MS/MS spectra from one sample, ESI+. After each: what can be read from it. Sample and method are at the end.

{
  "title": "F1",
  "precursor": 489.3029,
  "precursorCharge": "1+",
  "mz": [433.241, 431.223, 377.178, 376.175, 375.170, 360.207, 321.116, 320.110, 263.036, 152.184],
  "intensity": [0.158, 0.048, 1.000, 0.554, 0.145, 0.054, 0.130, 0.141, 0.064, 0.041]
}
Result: Best ion formula, uncertain: C29H44O4P+. The selected precursor is its M+2 isotope peak. RT 6.0 min.

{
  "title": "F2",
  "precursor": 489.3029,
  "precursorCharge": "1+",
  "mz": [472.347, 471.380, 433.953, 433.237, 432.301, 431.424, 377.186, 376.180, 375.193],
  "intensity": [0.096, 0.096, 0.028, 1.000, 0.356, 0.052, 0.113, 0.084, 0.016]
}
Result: Best ion formula, uncertain: C29H44O4P+. The selected precursor is its M+2 isotope peak. RT 6.0 min.

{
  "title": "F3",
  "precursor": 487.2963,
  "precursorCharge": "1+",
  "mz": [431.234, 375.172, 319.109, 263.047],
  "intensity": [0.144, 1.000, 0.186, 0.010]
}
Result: Tentatively CC(C)(C)c1cc2c(c(C(C)(C)C)c1)OP(=O)(O)Oc1c(cc(C(C)(C)C)cc1C(C)(C)C)C2 (C29H43O4P, [M+H]+). Likely class: Organic phosphoric acids and derivatives. Estimated probability 0.54. RT 5.7 min.
Assigned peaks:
- m/z 319.109 C17H20O4P+
- m/z 375.172 C21H28O4P+
- m/z 431.234 C25H36O4P+ (loss of C4H8)
Possible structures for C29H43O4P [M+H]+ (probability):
- CC(C)(C)c1cc2c(c(C(C)(C)C)c1)OP(=O)(O)Oc1c(cc(C(C)(C)C)cc1C(C)(C)C)C2, p=0.54
- CC(C)(C)c1ccc2c(C(C)(C)C)c1Cc1c(C(C)(C)C)ccc(c1C(C)(C)C)OP(=O)(O)O2, p=0.04
- COP1(=O)Oc2c(cc(C(C)(C)C)cc2C(C)(C)C)-c2cc(C(C)(C)C)cc(C(C)(C)C)c2O1, p=0.04
- CC(C)(C)c1cc2c(c(C(C)(C)C)c1)Cc1c(cc(C(C)(C)C)cc1C(C)(C)C)OP(=O)(O)O2, p=0.04
- something else, p=0.34

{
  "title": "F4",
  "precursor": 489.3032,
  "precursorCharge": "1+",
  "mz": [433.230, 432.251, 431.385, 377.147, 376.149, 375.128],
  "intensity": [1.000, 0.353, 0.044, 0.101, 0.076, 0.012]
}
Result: Best ion formula, uncertain: C29H44O4P+. The selected precursor is its M+2 isotope peak. RT 5.8 min.

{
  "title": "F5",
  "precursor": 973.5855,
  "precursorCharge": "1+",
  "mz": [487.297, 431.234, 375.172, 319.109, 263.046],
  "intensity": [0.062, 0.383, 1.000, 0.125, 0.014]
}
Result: Best ion formula, uncertain: C58H87O8P2+. Estimated probability 0.83. RT 6.0 min.
Assigned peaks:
- m/z 319.109 C17H20O4P+
- m/z 375.172 C21H28O4P+
- m/z 431.234 C25H36O4P+
- m/z 487.297 C29H44O4P+
Possible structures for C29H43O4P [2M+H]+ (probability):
- CC(C)(C)c1cc2c(c(C(C)(C)C)c1)OP(=O)(O)Oc1c(cc(C(C)(C)C)cc1C(C)(C)C)C2, p=0.30
- something else, p=0.70

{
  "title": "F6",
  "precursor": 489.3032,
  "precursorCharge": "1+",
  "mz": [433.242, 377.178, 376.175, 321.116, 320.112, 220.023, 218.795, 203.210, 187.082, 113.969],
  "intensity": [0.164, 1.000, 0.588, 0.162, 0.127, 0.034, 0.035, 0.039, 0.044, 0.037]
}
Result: Best ion formula, uncertain: C29H44O4P+. The selected precursor is its M+2 isotope peak. RT 5.8 min.

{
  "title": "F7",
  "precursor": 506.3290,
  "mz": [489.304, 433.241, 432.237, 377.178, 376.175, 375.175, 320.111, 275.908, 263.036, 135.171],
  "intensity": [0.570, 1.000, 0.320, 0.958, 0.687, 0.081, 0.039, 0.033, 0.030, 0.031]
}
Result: Best ion formula, uncertain: C29H47NO4P+. The selected precursor is its M+2 isotope peak. RT 5.8 min.

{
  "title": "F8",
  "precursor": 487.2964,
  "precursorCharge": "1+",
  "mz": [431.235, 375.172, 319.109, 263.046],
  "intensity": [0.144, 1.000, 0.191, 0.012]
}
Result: Tentatively CC(C)(C)c1cc2c(c(C(C)(C)C)c1)OP(=O)(O)Oc1c(cc(C(C)(C)C)cc1C(C)(C)C)C2 (C29H43O4P, [M+H]+). Estimated probability 0.54. RT 5.9 min.
Assigned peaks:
- m/z 319.109 C17H20O4P+
- m/z 375.172 C21H28O4P+
- m/z 431.235 C25H36O4P+ (loss of C4H8)
Possible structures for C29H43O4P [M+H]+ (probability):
- CC(C)(C)c1cc2c(c(C(C)(C)C)c1)OP(=O)(O)Oc1c(cc(C(C)(C)C)cc1C(C)(C)C)C2, p=0.54
- CC(C)(C)c1ccc2c(C(C)(C)C)c1Cc1c(C(C)(C)C)ccc(c1C(C)(C)C)OP(=O)(O)O2, p=0.04
- COP1(=O)Oc2c(cc(C(C)(C)C)cc2C(C)(C)C)-c2cc(C(C)(C)C)cc(C(C)(C)C)c2O1, p=0.04
- CC(C)(C)c1cc2c(c(C(C)(C)C)c1)Cc1c(cc(C(C)(C)C)cc1C(C)(C)C)OP(=O)(O)O2, p=0.04
- something else, p=0.34

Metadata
MS platform: LTQ Velos ETD
Method: lipidomics LC-MS/MS positive mode
Run type: pooled QC
Study: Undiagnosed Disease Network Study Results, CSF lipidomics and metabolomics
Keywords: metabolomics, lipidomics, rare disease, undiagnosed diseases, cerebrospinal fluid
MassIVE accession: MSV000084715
